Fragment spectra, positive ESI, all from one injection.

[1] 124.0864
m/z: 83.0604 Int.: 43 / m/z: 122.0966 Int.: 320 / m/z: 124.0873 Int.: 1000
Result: C6H10N3+; most likely C6H9N3 as [M+H]+. No structure assigned. tR 19.2 min.

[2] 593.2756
m/z: 403.1915 Int.: 47 / m/z: 405.2061 Int.: 34 / m/z: 417.1706 Int.: 38 / m/z: 417.2073 Int.: 64 / m/z: 418.2136 Int.: 38 <C25H28N3O3+ loss of C10H9NO2> / m/z: 419.2226 Int.: 71 / m/z: 431.1863 Int.: 118 / m/z: 431.2228 Int.: 33 /
m/z: 432.1921 Int.: 66 <C25H26N3O4+ loss of C10H11NO> / m/z: 433.2381 Int.: 54 / m/z: 445.2021 Int.: 142 / m/z: 446.2080 Int.: 96 <C26H28N3O4+ loss of C9H9NO> / m/z: 447.2162 Int.: 69 / m/z: 459.2175 Int.: 31 / m/z: 460.2250 Int.: 49 / m/z: 461.2322 Int.: 46 /
m/z: 533.2542 Int.: 37 <C33H33N4O3+ loss of C2H4O2> / m/z: 593.2751 Int.: 1000 <C35H37N4O5+ (precursor)>
Result: C35H37N4O5+; most likely C35H36N4O5 as [M+H]+. No structure assigned. tR 19.3 min.

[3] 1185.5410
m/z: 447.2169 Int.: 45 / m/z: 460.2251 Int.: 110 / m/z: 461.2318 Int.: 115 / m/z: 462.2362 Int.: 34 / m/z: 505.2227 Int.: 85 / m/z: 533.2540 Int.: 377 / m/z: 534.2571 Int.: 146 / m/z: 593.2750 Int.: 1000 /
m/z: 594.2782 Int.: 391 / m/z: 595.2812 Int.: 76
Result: Ion formula probably C70H73N8O10+. Some main peaks are unassigned, so the spectrum may be mixed. tR 19.3 min.

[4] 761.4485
m/z: 230.9946 Int.: 32 / m/z: 325.2353 Int.: 119 <C17H34NaO4+> / m/z: 535.4340 Int.: 1000 / m/z: 536.4371 Int.: 329 / m/z: 537.4407 Int.: 61 / m/z: 551.2495 Int.: 140 <C23H44NaO11S+> / m/z: 552.2524 Int.: 35 / m/z: 761.4480 Int.: 222 <C37H70NaO12S+ (precursor)>
Result: Tentatively the lipid SQDG 28:0 (C37H70O12S, [M+Na]+). A better scan would help confirm this. tR 19.4 min.

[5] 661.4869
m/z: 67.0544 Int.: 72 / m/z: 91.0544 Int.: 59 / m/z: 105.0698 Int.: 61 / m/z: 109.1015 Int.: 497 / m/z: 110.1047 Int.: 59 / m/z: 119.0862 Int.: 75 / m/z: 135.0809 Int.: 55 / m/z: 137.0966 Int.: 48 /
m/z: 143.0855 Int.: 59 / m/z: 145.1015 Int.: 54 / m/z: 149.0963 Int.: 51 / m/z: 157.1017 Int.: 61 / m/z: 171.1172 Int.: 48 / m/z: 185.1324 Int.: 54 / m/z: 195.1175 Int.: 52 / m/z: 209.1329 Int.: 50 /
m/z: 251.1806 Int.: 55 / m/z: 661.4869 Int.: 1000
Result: Low-mass fragments fit 171.1172 C13H15+, 157.1017 C12H13+, 149.0963 C10H13O+, 145.1015 C11H13+, 143.0855 C11H11+, 137.0966 C9H13O+, 135.0809 C9H11O+, 119.0862 C9H11+, 109.1015 C8H13+, 105.0698 C8H9+, 91.0544 C7H7+, 67.0544 C5H7+. Formula candidates: C36H69O10+, score 0.31. tR 19.6 min.

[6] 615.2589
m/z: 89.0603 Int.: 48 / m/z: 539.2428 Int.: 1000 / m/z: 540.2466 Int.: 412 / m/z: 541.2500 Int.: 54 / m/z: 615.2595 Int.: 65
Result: C35H36N4NaO5+; most likely C35H36N4O5 as [M+Na]+. No structure assigned. Class: Tetrapyrroles and derivatives. Another ion of the same compound would help confirm this. tR 19.6 min.

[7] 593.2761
m/z: 403.1920 Int.: 75 / m/z: 417.1713 Int.: 49 / m/z: 417.2080 Int.: 89 / m/z: 418.2141 Int.: 64 <C25H28N3O3+ loss of C10H9NO2> / m/z: 419.2229 Int.: 94 / m/z: 431.1871 Int.: 171 / m/z: 431.2236 Int.: 48 <C29H27N4+ loss of C6H10O5> / m/z: 432.1924 Int.: 87 <C25H26N3O4+ loss of C10H11NO> /
m/z: 433.2390 Int.: 91 / m/z: 445.2029 Int.: 214 / m/z: 446.2086 Int.: 141 <C26H28N3O4+ loss of C9H9NO> / m/z: 447.2167 Int.: 85 / m/z: 459.2181 Int.: 49 / m/z: 460.2253 Int.: 72 / m/z: 461.2330 Int.: 64 / m/z: 533.2551 Int.: 205 <C33H33N4O3+ loss of C2H4O2> /
m/z: 534.2582 Int.: 69 / m/z: 593.2762 Int.: 1000 <C35H37N4O5+ (precursor)>
Result: C35H37N4O5+; most likely C35H36N4O5 as [M+H]+. No structure assigned. Class: Tetrapyrroles and derivatives. tR 19.6 min.

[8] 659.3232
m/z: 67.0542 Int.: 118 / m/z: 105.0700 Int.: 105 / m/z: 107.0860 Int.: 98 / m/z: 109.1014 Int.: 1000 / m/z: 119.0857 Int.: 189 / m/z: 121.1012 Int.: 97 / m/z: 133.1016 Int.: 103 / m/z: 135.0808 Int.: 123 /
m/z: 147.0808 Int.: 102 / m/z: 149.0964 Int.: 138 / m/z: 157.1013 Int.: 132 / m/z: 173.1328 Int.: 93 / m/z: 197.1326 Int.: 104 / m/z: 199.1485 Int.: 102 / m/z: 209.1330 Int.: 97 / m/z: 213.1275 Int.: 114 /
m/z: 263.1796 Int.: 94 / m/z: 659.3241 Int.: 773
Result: Low-mass fragments fit 173.1328 C13H17+, 157.1013 C12H13+, 149.0964 C10H13O+, 135.0808 C9H11O+, 133.1016 C10H13+, 121.1012 C9H13+, 119.0857 C9H11+, 109.1014 C8H13+, 107.0860 C8H11+, 105.0700 C8H9+, 67.0542 C5H7+. Formula candidates: C39H47O9+, score 0.34. tR 19.7 min.

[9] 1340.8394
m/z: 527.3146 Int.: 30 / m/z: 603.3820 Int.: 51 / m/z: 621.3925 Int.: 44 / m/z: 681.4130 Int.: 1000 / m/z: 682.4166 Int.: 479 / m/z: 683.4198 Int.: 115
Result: Ion formula probably C84H116NaO12+. The selected precursor is its M+1 isotope peak. tR 19.7 min.

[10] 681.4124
m/z: 105.0702 Int.: 6 <C8H9+> / m/z: 109.1011 Int.: 9 <C8H13+> / m/z: 449.2826 Int.: 10 / m/z: 467.2923 Int.: 5 <C31H40NaO2+> / m/z: 509.3022 Int.: 8 <C33H42NaO3+ loss of C9H16O3> / m/z: 527.3134 Int.: 66 <C33H44NaO4+ loss of C9H14O2> / m/z: 528.3171 Int.: 23 / m/z: 529.3274 Int.: 5 <C33H46NaO4+ loss of C9H12O2> /
m/z: 589.3502 Int.: 16 / m/z: 590.3523 Int.: 6 / m/z: 603.3816 Int.: 31 / m/z: 604.3832 Int.: 14 / m/z: 621.3909 Int.: 21 <C40H54NaO4+ loss of C2H4O2> / m/z: 622.3928 Int.: 8 / m/z: 663.4003 Int.: 20 <C42H56NaO5+ loss of H2O> / m/z: 664.4053 Int.: 9 /
m/z: 681.4126 Int.: 1000 <C42H58NaO6+ (precursor)>
Result: [M+Na]+ of C42H58O6, probably Fucoxanthin, CC(=O)OC1CC(C)(C)C(=C=CC(C)=CC=CC(C)=CC=CC=C(C)C=CC=C(C)C(=O)CC23OC2(C)CC(O)CC3(C)C)C(C)(O)C1. tR 19.8 min.
Structure candidates for C42H58O6 [M+Na]+, most likely first: Fucoxanthin, CC(=O)OC1CC(C)(C)C(=C=CC(C)=CC=CC(C)=CC=CC=C(C)C=CC=C(C)C(=O)CC23OC2(C)CC(O)CC3(C)C)C(C)(O)C1: 0.81; CC(=O)OC1CC(C)(C)C2(C=CC(C)=CC=CC(C)=CC=CC=C(C)C=CC=C(C)C(=O)CC34OC3(C)CC(O)CC4(C)C)OC2(C)C1: 0.03; other: 0.16

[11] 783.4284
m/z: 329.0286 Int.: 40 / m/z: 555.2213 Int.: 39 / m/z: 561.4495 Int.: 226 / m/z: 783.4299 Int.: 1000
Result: Ion formula probably C42H64NaO12+. tR 19.8 min.

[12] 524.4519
m/z: 71.0856 Int.: 144 <C5H11+> / m/z: 85.1013 Int.: 162 <C6H13+> / m/z: 89.0598 Int.: 1000 / m/z: 99.1165 Int.: 103 <C7H15+> / m/z: 113.1330 Int.: 73 <C8H17+> / m/z: 133.0862 Int.: 980 / m/z: 169.1951 Int.: 97 <C12H25+> / m/z: 177.1126 Int.: 640 /
m/z: 213.2221 Int.: 152 <C14H29O+> / m/z: 221.1381 Int.: 104 / m/z: 257.2480 Int.: 392 <C16H33O2+> / m/z: 283.1755 Int.: 570 <C12H27O7+> / m/z: 284.1794 Int.: 89 / m/z: 301.2737 Int.: 134 / m/z: 407.3361 Int.: 73 <C22H47O6+ loss of C6H15NO> / m/z: 451.3636 Int.: 759 <C24H51O7+ loss of C4H11N> /
m/z: 452.3658 Int.: 206 / m/z: 524.4518 Int.: 208 <C28H62NO7+ (precursor)>
Result: C28H62NO7+; most likely C28H58O7 as [M+NH4]+. No structure assigned. Class: Organooxygen compounds. tR 19.9 min.
Structure candidates for C28H58O7 [M+NH4]+, most likely first: CCCCCCCCCCCCOCCOCCOCCOCCOCCOCCOC(C)(C)C (in silico): 0.12; other: 0.88

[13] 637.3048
m/z: 83.0491 Int.: 103 <C5H7O+> / m/z: 91.0543 Int.: 25 <C7H7+> / m/z: 98.9845 Int.: 21 <H4O4P+> / m/z: 105.0699 Int.: 23 <C8H9+> / m/z: 119.0853 Int.: 21 <C9H11+> / m/z: 132.0931 Int.: 17 <C10H12+•> / m/z: 147.1172 Int.: 95 <C11H15+> / m/z: 151.0153 Int.: 29 <C4H8O4P+> /
m/z: 171.0207 Int.: 23 <C7H8O3P+> / m/z: 181.0269 Int.: 12 <C5H10O5P+> / m/z: 213.0676 Int.: 34 <C10H14O3P+> / m/z: 227.0826 Int.: 22 <C11H16O3P+> / m/z: 231.0786 Int.: 16 <C10H16O4P+> / m/z: 393.0867 Int.: 15 <C15H23O8P2+> / m/z: 449.1489 Int.: 32 <C19H31O8P2+ loss of C14H20> / m/z: 581.2419 Int.: 32 <C29H43O8P2+ loss of C4H8> /
m/z: 582.2451 Int.: 12 / m/z: 637.3044 Int.: 1000 <C33H51O8P2+ (precursor)>
Result: Ion formula probably C33H51O8P2+. tR 19.9 min.
Structure candidates for C33H50O8P2 [M+H]+, most likely first: CC(C)(C)c1ccc(OP2(=O)OCC3(CO2)COP(=O)(Oc2ccc(C(C)(C)C)cc2C(C)(C)C)OC3)c(C(C)(C)C)c1: 0.30; CC(C)(C)c1cccc(C(C)(C)C)c1OP1(=O)OCC2(CO1)COP(=O)(Oc1c(C(C)(C)C)cccc1C(C)(C)C)OC2 (in silico): 0.05; other: 0.65

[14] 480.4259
m/z: 71.0859 Int.: 137 <C5H11+> / m/z: 85.1013 Int.: 146 <C6H13+> / m/z: 89.0597 Int.: 815 / m/z: 99.1168 Int.: 72 <C7H15+> / m/z: 113.1325 Int.: 79 <C8H17+> / m/z: 133.0863 Int.: 825 / m/z: 134.0897 Int.: 87 / m/z: 151.0967 Int.: 75 <C6H15O4+> /
m/z: 169.1956 Int.: 98 <C12H25+> / m/z: 177.1122 Int.: 338 / m/z: 195.1240 Int.: 66 <C8H19O5+> / m/z: 213.2211 Int.: 103 <C14H29O+> / m/z: 239.1492 Int.: 691 <C10H23O6+> / m/z: 240.1526 Int.: 104 / m/z: 257.2476 Int.: 205 <C16H33O2+> / m/z: 301.2742 Int.: 78 /
m/z: 407.3372 Int.: 1000 <C22H47O6+ loss of C4H11N> / m/z: 408.3408 Int.: 237
Result: [M+NH4]+ of C26H54O6; a weak lead is CCCCCCCCCCCCOCCOCCOCCOCCOCCOCCCC or something close to it. Class: Organooxygen compounds. tR 20.0 min.

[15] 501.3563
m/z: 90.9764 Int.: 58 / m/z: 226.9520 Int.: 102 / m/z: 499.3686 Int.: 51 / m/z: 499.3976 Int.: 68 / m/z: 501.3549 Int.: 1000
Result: Ion formula probably C26H54KO6+. Another ion of the same compound would help confirm this. tR 20.0 min.

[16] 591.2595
m/z: 400.1684 Int.: 41 / m/z: 401.1760 Int.: 62 / m/z: 413.1758 Int.: 33 / m/z: 414.1839 Int.: 52 / m/z: 415.1912 Int.: 96 / m/z: 416.1963 Int.: 46 / m/z: 427.1924 Int.: 36 / m/z: 428.1986 Int.: 41 <C26H26N3O3+ loss of C9H9NO2> /
m/z: 429.2075 Int.: 142 <C29H25N4+ loss of C6H10O5> / m/z: 430.2128 Int.: 68 / m/z: 431.2222 Int.: 52 / m/z: 443.2227 Int.: 50 / m/z: 444.2293 Int.: 35 <C27H30N3O3+ loss of C8H5NO2> / m/z: 445.2020 Int.: 33 / m/z: 461.1973 Int.: 57 <C29H25N4O2+ loss of C6H10O3> / m/z: 531.2386 Int.: 50 <C33H31N4O3+ loss of C2H4O2> /
m/z: 559.2339 Int.: 35 <C34H31N4O4+ loss of CH4O> / m/z: 591.2604 Int.: 1000 <C35H35N4O5+ (precursor)>
Result: Ion formula probably C35H35N4O5+. Class: Tetrapyrroles and derivatives. tR 20.1 min.
Structure candidates for C35H34N4O5 [M+H]+, most likely first: C=CC1=C(C)c2cc3[nH]c(cc4nc(cc5[nH]c(cc1n2)c(C)c5C(=O)CC(=O)OC)C(CCC(=O)O)=C4C)c(C)c3C=C: 0.22; C=Cc1c(C)c2cc3nc(c4c5nc(cc6[nH]c(cc1[nH]2)c(C)c6CC)C(C)=C5C(=O)OC(=O)C4)C1(CC1CC(=O)O)C3C: 0.03; other: 0.75

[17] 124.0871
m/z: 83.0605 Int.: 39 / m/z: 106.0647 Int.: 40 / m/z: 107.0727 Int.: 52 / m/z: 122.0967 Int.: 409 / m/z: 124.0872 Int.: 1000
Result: The ion is C6H10N3+. A better scan would help confirm this. tR 20.1 min.

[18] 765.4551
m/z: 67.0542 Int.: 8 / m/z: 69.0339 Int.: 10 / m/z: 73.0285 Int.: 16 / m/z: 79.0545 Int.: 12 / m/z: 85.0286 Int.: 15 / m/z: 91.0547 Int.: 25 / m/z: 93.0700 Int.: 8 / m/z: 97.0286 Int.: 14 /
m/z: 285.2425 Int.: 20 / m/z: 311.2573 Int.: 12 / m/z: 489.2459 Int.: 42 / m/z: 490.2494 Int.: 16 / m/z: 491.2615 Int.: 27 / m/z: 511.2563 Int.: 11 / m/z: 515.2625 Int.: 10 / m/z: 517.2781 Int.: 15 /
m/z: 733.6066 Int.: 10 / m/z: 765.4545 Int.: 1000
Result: Low-mass fragments fit 97.0286 C5H5O2+, 93.0700 C7H9+, 91.0547 C7H7+, 85.0286 C4H5O2+, 79.0545 C6H7+, 73.0285 C3H5O2+, 69.0339 C4H5O+, 67.0542 C5H7+. Commonly read as 91.0547 (benzyl or tropylium), though other structures fit. tR 20.2 min.

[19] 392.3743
m/z: 71.0858 Int.: 87 <C5H11+> / m/z: 85.1011 Int.: 75 <C6H13+> / m/z: 89.0598 Int.: 632 / m/z: 99.1168 Int.: 40 <C7H15+> / m/z: 113.1327 Int.: 38 / m/z: 133.0860 Int.: 301 / m/z: 151.0966 Int.: 1000 <C6H15O4+> / m/z: 152.1000 Int.: 61 /
m/z: 169.1958 Int.: 43 <C12H25+> / m/z: 257.2469 Int.: 39 / m/z: 319.2849 Int.: 380 <C18H39O4+ loss of C4H11N> / m/z: 320.2882 Int.: 74
Result: [M+NH4]+ of C22H46O4; a weak lead is 1-[2-[2-(2-hexoxyethoxy)ethoxy]ethoxy]decane, CCCCCCCCCCOCCOCCOCCOCCCCCC or something close to it. tR 20.4 min.

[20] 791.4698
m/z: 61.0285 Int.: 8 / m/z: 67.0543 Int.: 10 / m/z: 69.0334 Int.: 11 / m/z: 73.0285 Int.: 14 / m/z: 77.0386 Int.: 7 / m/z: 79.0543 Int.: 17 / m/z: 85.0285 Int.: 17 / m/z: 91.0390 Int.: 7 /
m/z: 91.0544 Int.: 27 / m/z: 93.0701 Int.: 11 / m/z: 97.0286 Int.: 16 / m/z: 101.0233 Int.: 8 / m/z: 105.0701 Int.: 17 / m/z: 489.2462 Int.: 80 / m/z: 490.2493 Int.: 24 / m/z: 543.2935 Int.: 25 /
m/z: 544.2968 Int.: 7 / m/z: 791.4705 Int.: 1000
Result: Low-mass fragments fit 105.0701 C8H9+, 101.0233 C4H5O3+, 97.0286 C5H5O2+, 93.0701 C7H9+, 91.0544 C7H7+, 91.0390 C3H7O3+, 85.0285 C4H5O2+, 79.0543 C6H7+, 77.0386 C6H5+, 73.0285 C3H5O2+, 67.0543 C5H7+, 61.0285 C2H5O2+. Commonly read as 91.0544 (benzyl or tropylium), though other structures fit. tR 20.4 min.

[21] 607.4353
m/z: 67.0542 Int.: 243 <C5H7+> / m/z: 79.0542 Int.: 314 <C6H7+> / m/z: 81.0699 Int.: 254 <C6H9+> / m/z: 91.0544 Int.: 517 <C7H7+> / m/z: 93.0701 Int.: 270 <C7H9+> / m/z: 95.0858 Int.: 234 <C7H11+> / m/z: 105.0700 Int.: 351 <C8H9+> / m/z: 117.0701 Int.: 193 <C9H9+> /
m/z: 119.0857 Int.: 201 <C9H11+> / m/z: 131.0857 Int.: 264 <C10H11+> / m/z: 133.1014 Int.: 316 <C10H13+> / m/z: 201.1643 Int.: 209 <C15H21+> / m/z: 267.2110 Int.: 274 <C20H27+> / m/z: 285.2214 Int.: 335 <C20H29O+> / m/z: 305.2118 Int.: 1000 <C19H29O3+> / m/z: 306.2151 Int.: 214 /
m/z: 359.2581 Int.: 190 <C23H35O3+> / m/z: 607.4351 Int.: 548 <C39H59O5+ (precursor)>
Result: Ion formula probably C39H59O5+. tR 20.5 min.

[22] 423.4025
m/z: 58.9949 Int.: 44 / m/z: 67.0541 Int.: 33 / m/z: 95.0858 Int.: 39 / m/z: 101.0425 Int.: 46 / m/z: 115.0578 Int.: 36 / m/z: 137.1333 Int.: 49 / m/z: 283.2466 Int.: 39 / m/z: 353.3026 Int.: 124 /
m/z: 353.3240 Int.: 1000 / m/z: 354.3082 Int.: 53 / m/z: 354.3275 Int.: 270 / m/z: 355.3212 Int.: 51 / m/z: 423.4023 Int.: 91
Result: Formula candidates: C28H55S+, score 0.37. tR 20.6 min.

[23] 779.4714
m/z: 353.3041 Int.: 118 / m/z: 477.2453 Int.: 73 <C24H38NaO8+> / m/z: 779.4703 Int.: 1000 <C44H68NaO10+ (precursor)>
Result: Ion formula probably C44H68NaO10+. tR 20.6 min.

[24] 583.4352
m/z: 67.0542 Int.: 308 <C5H7+> / m/z: 79.0542 Int.: 416 <C6H7+> / m/z: 81.0699 Int.: 460 <C6H9+> / m/z: 91.0543 Int.: 532 <C7H7+> / m/z: 93.0700 Int.: 421 <C7H9+> / m/z: 95.0857 Int.: 446 <C7H11+> / m/z: 105.0701 Int.: 560 <C8H9+> / m/z: 107.0856 Int.: 323 <C8H11+> /
m/z: 109.1014 Int.: 240 <C8H13+> / m/z: 119.0856 Int.: 492 <C9H11+> / m/z: 121.1013 Int.: 322 <C9H13+> / m/z: 131.0853 Int.: 354 <C10H11+> / m/z: 133.1015 Int.: 332 <C10H13+> / m/z: 145.1012 Int.: 365 <C11H13+> / m/z: 157.1015 Int.: 311 <C12H13+> / m/z: 171.1172 Int.: 273 <C13H15+> /
m/z: 335.2587 Int.: 479 <C21H35O3+> / m/z: 583.4361 Int.: 1000 <C37H59O5+ (precursor)>
Result: Ion formula probably C37H59O5+. tR 20.7 min.

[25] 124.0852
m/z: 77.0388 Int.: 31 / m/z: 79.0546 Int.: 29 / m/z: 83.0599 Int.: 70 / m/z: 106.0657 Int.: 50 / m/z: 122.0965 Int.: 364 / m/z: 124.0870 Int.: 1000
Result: C6H10N3+; most likely C6H9N3 as [M+H]+. No structure assigned. tR 20.8 min.

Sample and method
Organism or sample type: Pseudo-nitzschia multistriata
Acquired on: Bruker Daltonics maXis series
Preparation in this study: Cells filtered, lyophilized, sequentially extracted with dichloromethane, dichloromethane:methanol 1:1 and methanol; C18 UPLC, water/acetonitrile with formic acid, positive ESI, Bruker maXis QToF data-dependent MS/MS.
Medium: artificial sea water
Material: cell pellet endo-metabolites
Title: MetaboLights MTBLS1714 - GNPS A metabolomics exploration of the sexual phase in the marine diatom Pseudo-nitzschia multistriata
